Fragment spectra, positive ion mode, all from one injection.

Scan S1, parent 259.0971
strong (>30%): 259.097 [C15H15O4+ (precursor)]
medium (5-30%): 189.055 [C11H9O3+] 205.049 [C11H9O4+] 217.052 227.071 [C14H11O3+] 229.050 [C13H9O4+] 243.066 [C14H11O4+] 244.070
weak (<5%): 139.989 143.084 161.061 173.058 177.055 [C10H9O3+] 185.095 188.083 198.067 200.049 201.054 [C12H9O3+] 202.025 203.024 206.052 213.055 [C13H9O3+] 213.091 [C14H13O2+] 214.095 215.042 216.079 217.084 218.057 219.064 223.982 226.058 228.081 229.086 230.054 231.070 245.074
Result: Ion C15H15O4+, likely [M+H]+ of C15H14O4; structure open. (p = 0.88). RT 14.7 min.
Possible structures for C15H14O4 [M+H]+ (probability): Xanthoxyletin, COc1c2c(cc3oc(=O)ccc13)OC(C)(C)C=C2 0.24; 5-Methoxyseselin, COc1cc2c(c3oc(=O)ccc13)C=CC(C)(C)O2 0.07; other 0.69

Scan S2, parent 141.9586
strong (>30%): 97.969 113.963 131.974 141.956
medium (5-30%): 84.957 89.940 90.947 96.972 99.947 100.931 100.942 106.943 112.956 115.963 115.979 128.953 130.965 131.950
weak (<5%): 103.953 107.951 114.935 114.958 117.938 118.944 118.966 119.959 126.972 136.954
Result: Reads as inorganic or metal-containing ion. (p = 0.80). RT 14.7 min.

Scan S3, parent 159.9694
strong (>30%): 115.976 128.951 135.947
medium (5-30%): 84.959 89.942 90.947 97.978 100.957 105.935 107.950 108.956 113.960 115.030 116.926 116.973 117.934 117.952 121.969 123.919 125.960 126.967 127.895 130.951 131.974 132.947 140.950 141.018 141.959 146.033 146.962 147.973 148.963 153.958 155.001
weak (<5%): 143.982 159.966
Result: Reads as inorganic or metal-containing ion. (p = 0.65). RT 14.7 min.

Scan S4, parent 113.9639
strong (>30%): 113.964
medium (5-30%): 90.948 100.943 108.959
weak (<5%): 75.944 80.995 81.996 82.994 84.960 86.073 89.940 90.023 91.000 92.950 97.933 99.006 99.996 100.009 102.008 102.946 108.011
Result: Reads as inorganic or metal-containing ion. (p = 0.80). RT 14.7 min.

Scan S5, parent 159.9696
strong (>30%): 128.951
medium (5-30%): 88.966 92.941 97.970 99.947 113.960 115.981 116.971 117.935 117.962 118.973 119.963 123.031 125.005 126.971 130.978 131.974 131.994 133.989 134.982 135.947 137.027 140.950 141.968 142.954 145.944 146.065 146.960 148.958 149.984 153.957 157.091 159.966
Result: Reads as inorganic or metal-containing ion. (p = 0.80). RT 14.7 min.

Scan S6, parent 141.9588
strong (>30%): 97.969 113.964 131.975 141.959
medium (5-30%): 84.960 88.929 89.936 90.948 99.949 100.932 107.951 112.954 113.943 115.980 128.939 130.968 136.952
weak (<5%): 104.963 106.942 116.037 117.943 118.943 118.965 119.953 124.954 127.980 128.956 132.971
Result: Reads as inorganic or metal-containing ion. (p = 0.80). RT 14.8 min.

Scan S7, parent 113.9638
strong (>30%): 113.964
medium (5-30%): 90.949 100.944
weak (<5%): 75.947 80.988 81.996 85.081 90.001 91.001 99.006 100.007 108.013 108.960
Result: Reads as inorganic or metal-containing ion. (p = 0.80). RT 14.8 min.

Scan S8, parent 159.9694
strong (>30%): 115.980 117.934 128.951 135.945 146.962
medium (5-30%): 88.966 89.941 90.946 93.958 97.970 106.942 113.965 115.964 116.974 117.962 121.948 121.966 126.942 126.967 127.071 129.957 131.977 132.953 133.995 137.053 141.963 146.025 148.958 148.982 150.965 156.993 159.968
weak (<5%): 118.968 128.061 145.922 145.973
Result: Reads as inorganic or metal-containing ion. (p = 0.80). RT 14.8 min.

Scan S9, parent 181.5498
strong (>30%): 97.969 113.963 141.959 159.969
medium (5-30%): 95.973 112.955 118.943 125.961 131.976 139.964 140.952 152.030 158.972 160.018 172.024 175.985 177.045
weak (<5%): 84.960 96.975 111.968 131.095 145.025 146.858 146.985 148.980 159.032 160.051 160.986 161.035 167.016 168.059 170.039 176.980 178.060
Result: Reads as inorganic or metal-containing ion. (p = 0.80). RT 14.8 min.

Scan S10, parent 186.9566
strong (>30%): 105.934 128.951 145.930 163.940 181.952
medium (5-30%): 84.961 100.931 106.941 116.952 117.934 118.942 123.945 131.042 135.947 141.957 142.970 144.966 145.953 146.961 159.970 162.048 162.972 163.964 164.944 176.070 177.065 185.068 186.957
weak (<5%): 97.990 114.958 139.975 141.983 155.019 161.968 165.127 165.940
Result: Reads as inorganic or metal-containing ion. (p = 0.80). RT 14.8 min.

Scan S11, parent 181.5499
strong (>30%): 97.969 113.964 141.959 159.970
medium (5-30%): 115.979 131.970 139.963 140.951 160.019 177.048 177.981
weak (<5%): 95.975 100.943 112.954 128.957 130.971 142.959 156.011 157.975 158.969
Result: Reads as inorganic or metal-containing ion. (p = 0.80). RT 14.8 min.

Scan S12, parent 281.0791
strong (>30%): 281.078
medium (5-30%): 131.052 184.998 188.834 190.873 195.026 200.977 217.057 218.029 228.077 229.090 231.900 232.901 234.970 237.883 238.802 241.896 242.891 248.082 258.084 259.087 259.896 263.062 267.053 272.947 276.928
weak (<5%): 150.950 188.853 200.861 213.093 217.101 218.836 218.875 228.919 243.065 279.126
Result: Best ion formula, uncertain: C15H14NaO4+. This scan alone may not settle the call. RT 14.9 min.

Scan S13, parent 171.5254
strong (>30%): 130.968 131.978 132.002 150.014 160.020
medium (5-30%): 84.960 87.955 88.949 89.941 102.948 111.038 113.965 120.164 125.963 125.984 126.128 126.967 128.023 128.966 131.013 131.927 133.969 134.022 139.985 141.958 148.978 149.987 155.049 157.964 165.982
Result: Reads as inorganic or metal-containing ion. (p = 0.65). RT 14.9 min.

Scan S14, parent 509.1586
strong (>30%): 251.070 [C16H11O3+] 281.079 [C15H14NaO4+]
medium (5-30%): 252.068 269.076 282.081 299.092 [C17H15O5+] 401.114 [C26H18NaO3+]
weak (<5%): 175.040 243.067 266.072 272.065 283.081 287.069 347.023 411.119
Result: Ion C29H26NaO7+, likely [M+Na]+ of C29H26O7; structure open. This scan alone may not settle the call. (p = 0.73). RT 14.9 min.

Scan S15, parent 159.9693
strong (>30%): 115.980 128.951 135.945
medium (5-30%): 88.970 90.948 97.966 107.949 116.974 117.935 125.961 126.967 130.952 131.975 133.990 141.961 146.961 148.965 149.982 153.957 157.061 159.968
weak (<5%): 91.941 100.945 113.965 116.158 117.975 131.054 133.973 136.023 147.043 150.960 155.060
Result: Reads as inorganic or metal-containing ion. (p = 0.80). RT 14.9 min.

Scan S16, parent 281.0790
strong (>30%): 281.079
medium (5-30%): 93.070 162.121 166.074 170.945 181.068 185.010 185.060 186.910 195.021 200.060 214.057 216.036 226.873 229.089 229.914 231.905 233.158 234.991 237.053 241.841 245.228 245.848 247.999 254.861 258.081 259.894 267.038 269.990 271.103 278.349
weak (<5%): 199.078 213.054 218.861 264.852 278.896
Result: Best ion formula, uncertain: C15H14NaO4+. This scan alone may not settle the call. RT 14.9 min.

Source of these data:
Organism: Citrus sinensis
Acquired on: maXis 4G
Preparation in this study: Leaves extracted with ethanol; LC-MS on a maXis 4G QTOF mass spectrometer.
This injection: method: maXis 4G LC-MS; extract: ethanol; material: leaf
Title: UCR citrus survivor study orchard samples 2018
